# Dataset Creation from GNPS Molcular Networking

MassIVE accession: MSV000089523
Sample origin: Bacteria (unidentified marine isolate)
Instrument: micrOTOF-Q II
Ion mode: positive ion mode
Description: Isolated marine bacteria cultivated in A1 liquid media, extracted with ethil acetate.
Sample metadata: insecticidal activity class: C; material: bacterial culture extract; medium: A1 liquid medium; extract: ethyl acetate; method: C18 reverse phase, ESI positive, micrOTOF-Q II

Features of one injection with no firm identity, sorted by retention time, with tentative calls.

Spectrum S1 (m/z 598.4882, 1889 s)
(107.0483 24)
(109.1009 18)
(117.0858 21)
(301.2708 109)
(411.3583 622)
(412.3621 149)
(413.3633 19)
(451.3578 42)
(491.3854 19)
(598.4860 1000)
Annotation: Ion formula probably C31H68NO9+.

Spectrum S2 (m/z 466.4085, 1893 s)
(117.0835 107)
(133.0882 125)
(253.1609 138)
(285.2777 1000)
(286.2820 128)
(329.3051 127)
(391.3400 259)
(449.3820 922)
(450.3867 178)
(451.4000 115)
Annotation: Precursor loses NH3 to 449.3820.

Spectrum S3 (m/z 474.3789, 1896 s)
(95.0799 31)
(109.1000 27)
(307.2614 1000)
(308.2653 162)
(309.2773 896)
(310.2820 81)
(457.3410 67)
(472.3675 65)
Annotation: Ion formula probably C26H52NO6+. Another ion of the same compound would help confirm this. Much of the strong signal is not assigned to this ion.

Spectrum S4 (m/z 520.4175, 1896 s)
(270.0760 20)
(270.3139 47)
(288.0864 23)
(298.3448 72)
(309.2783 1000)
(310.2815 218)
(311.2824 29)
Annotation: Likely formula C28H54O7 ([M+NH4]+, ion C28H58NO7+). Much of the strong signal is not assigned to this ion.

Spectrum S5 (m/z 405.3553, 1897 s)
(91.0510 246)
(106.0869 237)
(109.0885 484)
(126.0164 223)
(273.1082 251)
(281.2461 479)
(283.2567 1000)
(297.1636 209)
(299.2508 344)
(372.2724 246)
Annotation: Low-mass fragments fit 106.0869 C4H12NO2+.

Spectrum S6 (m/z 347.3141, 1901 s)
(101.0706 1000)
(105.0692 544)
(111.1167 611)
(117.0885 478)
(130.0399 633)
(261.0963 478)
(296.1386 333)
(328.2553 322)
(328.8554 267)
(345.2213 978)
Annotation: Ion formula probably C20H43O4+. Another ion of the same compound would help confirm this. Much of the strong signal is not assigned to this ion.

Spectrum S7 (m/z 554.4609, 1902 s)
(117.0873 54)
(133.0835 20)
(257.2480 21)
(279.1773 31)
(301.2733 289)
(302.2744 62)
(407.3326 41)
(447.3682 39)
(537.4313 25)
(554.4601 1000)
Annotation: Likely formula C29H60O8 ([M+NH4]+, ion C29H64NO8+).
Assigned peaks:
554.4601 C29H64NO8+ (precursor)
537.4313 C29H61O8+
407.3326 C22H47O6+
301.2733 C18H37O3+
279.1773 C13H27O6+
257.2480 C16H33O2+

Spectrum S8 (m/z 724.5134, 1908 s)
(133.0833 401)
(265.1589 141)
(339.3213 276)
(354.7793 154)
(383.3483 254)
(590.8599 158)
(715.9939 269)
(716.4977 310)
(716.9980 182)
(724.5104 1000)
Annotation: No confident match or formula.

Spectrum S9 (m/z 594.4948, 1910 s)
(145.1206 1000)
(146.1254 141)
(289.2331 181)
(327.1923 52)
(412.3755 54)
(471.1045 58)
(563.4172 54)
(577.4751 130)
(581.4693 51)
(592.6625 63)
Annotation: Likely formula C32H64O8 ([M+NH4]+, ion C32H68NO8+). Likely class: Organooxygen compounds. A better scan would help confirm this.
Assigned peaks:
289.2331 C16H33O4+
145.1206 C8H17O2+
Chance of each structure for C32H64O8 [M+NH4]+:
1,6,11,16,21,26,31,36-octaoxacyclotetracontane, C1CCOCCCCOCCCCOCCCCOCCCCOCCCCOCCCCOCCCCOC1: 0.34
something else: 0.66

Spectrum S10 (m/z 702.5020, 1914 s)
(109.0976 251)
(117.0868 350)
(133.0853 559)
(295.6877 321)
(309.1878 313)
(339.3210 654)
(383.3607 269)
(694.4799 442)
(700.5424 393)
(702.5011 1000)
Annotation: No confident match or formula.

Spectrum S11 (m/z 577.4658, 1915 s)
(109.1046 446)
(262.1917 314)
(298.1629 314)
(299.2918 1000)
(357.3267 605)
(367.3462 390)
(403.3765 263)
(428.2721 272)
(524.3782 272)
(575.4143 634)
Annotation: Ion formula probably C32H65O8+. Another ion of the same compound would help confirm this. Much of the strong signal is not assigned to this ion.

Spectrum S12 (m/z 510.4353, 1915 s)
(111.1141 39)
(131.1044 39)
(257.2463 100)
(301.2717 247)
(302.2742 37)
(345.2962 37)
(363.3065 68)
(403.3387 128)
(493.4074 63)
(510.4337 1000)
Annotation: Likely formula C27H56O7 ([M+NH4]+, ion C27H60NO7+).

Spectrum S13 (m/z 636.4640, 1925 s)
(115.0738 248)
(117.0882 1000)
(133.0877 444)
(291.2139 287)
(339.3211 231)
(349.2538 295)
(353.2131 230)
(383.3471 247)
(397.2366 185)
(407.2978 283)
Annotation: Unknown.

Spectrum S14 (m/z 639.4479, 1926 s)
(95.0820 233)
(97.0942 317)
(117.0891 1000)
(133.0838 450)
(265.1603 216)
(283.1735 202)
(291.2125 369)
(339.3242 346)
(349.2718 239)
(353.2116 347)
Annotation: Unknown.

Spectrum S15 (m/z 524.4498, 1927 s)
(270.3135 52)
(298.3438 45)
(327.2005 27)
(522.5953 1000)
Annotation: Ion formula probably C28H62NO7+. Much of the strong signal is not assigned to this ion.

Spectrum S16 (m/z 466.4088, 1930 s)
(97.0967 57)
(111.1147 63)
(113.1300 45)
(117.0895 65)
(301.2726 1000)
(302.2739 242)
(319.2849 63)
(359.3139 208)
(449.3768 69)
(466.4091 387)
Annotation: Likely formula C25H52O6 ([M+NH4]+, ion C25H56NO6+). Much of the strong signal is not assigned to this ion.

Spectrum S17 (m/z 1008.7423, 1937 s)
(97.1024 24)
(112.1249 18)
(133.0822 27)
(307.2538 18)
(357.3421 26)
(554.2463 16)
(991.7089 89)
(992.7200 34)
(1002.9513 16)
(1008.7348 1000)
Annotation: Tentatively CCCCCCCCCCCCCCCCOCCOCCOCCOCCOCCOCCOCCOCCOCCOCCOCCOCCOCCOCCOCCOCCOCCO or a related isomer (C50H102O18, [M+NH4]+). A better scan would help confirm this.
Assigned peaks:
1008.7348 C50H106NO18+ (precursor)
991.7089 C50H103O18+
97.1024 C7H13+
Chance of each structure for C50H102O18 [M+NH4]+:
CCCCCCCCCCCCCCCCOCCOCCOCCOCCOCCOCCOCCOCCOCCOCCOCCOCCOCCOCCOCCOCCOCCO: 0.58
something else: 0.42

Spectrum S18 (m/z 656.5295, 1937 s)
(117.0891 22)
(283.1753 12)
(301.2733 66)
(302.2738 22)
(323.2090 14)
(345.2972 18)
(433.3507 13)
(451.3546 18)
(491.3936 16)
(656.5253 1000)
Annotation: Ion formula probably C34H74NO10+. A better scan would help confirm this.
Assigned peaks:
656.5253 C34H74NO10+ (precursor)
345.2972 C20H41O4+
301.2733 C18H37O3+
283.1753 C12H27O7+
117.0891 C6H13O2+

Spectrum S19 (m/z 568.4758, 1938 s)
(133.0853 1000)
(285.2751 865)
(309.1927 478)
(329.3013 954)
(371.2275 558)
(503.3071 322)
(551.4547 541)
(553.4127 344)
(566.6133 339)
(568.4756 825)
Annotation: Unknown.

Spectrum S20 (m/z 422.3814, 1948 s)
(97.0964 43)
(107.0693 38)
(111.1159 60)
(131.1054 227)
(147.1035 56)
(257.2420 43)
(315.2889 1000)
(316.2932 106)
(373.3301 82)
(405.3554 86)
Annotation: Likely formula C23H48O5 ([M+NH4]+, ion C23H52NO5+). Much of the strong signal is not assigned to this ion.

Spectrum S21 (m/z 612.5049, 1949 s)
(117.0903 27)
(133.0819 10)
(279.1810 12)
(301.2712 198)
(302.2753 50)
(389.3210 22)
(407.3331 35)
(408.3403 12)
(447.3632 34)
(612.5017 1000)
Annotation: Ion formula probably C32H70NO9+.
Assigned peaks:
612.5017 C32H70NO9+ (precursor)
407.3331 C22H47O6+
301.2712 C18H37O3+
279.1810 C13H27O6+
117.0903 C6H13O2+

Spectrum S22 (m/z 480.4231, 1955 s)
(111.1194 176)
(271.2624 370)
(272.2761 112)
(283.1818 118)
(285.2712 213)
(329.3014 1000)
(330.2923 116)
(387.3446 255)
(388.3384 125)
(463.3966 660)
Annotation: Precursor loses NH3 to 463.3966.

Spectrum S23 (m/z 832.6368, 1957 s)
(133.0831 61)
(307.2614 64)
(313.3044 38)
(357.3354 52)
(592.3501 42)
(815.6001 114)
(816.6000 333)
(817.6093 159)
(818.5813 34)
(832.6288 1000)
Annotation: Ion formula probably C42H90NO14+. A better scan would help confirm this.
Assigned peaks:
832.6288 C42H90NO14+ (precursor)
816.6000 C41H86NO14+
815.6001 C42H87O14+
592.3501 C25H54NO14+
357.3354 C22H45O3+
307.2614 C20H35O2+

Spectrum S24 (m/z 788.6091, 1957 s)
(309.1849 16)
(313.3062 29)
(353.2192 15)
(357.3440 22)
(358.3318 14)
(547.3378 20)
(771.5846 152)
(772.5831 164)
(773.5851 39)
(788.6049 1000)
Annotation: Ion formula probably C40H86NO13+.
Assigned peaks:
788.6049 C40H86NO13+ (precursor)
772.5831 C39H82NO13+
771.5846 C40H83O13+
358.3318 C21H44NO3+
313.3062 C20H41O2+
309.1849 C21H25O2+

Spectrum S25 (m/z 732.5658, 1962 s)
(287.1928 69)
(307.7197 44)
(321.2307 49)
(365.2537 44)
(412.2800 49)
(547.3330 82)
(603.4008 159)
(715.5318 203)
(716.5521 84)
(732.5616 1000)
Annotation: Precursor loses NH3 to 715.5318.

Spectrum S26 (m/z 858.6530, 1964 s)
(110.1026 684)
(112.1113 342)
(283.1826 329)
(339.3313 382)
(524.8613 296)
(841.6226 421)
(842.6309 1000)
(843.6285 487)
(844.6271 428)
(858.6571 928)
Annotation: Precursor loses NH3 to 841.6226. Low-mass fragments fit 112.1113 C7H14N+.

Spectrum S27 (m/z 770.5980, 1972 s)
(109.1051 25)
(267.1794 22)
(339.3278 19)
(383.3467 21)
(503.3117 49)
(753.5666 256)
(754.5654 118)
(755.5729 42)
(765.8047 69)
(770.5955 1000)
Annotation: Ion formula probably C40H84NO12+. A better scan would help confirm this.
Assigned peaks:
770.5955 C40H84NO12+ (precursor)
754.5654 C39H80NO12+
753.5666 C40H81O12+
383.3467 C24H47O3+
339.3278 C22H43O2+
267.1794 C12H27O6+

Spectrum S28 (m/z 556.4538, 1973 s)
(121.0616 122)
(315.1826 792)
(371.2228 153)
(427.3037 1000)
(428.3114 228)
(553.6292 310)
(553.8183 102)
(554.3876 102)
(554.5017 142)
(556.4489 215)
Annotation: The ion is C32H62NO6+. A better scan would help confirm this.

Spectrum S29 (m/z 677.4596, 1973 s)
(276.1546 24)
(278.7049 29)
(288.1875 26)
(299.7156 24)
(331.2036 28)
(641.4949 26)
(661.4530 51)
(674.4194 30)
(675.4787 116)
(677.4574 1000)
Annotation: Ion formula probably C34H70KO10+. Another ion of the same compound would help confirm this.

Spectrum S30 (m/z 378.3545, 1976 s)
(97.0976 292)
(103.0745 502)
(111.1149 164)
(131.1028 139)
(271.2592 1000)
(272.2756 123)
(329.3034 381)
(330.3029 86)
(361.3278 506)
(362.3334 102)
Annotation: Likely formula C21H44O4 ([M+NH4]+, ion C21H48NO4+).

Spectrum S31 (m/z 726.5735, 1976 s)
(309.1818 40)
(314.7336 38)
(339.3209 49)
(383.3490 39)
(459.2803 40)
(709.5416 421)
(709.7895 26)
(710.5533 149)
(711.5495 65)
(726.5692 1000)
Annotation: Likely formula C38H76O11 ([M+NH4]+, ion C38H80NO11+).
Assigned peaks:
726.5692 C38H80NO11+ (precursor)
709.5416 C38H77O11+
459.2803 C20H43O11+
383.3490 C24H47O3+
339.3209 C22H43O2+
309.1818 C21H25O2+
Chance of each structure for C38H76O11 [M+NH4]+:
CCCCCCCCC=CCCCCCCCCOCCOCCOCCOCCOCCOCCOCCOCCOCCOCCO: 0.53
something else: 0.47

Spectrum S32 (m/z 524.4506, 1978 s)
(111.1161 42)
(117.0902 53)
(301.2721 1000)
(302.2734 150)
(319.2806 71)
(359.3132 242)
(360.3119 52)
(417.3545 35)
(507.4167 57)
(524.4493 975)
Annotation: Ion formula probably C28H62NO7+. Much of the strong signal is not assigned to this ion.

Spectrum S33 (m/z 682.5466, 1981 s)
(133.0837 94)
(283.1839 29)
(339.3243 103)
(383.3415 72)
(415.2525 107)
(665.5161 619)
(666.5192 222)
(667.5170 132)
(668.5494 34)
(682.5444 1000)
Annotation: Ion formula probably C36H76NO10+.
Assigned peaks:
682.5444 C36H76NO10+ (precursor)
665.5161 C36H73O10+
415.2525 C18H39O10+
339.3243 C22H43O2+

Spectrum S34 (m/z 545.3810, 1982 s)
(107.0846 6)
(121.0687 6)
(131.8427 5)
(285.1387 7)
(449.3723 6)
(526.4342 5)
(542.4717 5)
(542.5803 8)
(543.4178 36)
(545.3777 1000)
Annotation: Ion formula probably C28H58KO7+. Another ion of the same compound would help confirm this.
